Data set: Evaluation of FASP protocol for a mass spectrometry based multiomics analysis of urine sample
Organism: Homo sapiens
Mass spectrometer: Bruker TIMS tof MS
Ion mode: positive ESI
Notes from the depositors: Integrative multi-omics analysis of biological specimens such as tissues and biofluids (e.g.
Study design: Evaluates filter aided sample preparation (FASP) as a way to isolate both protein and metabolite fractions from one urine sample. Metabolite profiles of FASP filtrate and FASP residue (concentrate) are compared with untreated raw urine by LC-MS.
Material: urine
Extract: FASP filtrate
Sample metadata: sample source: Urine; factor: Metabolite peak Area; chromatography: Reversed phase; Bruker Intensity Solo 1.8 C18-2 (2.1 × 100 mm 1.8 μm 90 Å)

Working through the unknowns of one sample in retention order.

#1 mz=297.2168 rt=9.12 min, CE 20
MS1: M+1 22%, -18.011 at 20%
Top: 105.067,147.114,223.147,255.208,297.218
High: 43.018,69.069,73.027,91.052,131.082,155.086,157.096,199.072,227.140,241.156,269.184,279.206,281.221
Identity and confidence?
Tentative composition C21H29O+. A better scan would help confirm this.

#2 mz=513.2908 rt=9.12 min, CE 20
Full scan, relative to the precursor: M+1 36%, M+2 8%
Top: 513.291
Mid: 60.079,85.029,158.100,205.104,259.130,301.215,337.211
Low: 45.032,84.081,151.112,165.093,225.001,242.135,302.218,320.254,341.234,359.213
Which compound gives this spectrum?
By mass alone: 85.029 C4H5O2+, 84.081 C5H10N+, 60.079 C3H10N+, 45.032 C2H5O+. Often a marker: 85.029 (the acylcarnitine marker), 84.081 (lysine or pipecolate immonium); isomers are possible. Formula: undetermined. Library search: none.

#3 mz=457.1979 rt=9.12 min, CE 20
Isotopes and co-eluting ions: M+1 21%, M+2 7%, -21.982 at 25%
Top: 281.169 [C14H26NaO4+]
High: 457.199 [precursor]
Mid: 282.172
Low: 151.072 [C7H12NaO2+],265.143,281.192 [C13H29O6+]
Which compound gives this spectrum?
Tentative composition C20H34NaO10+.
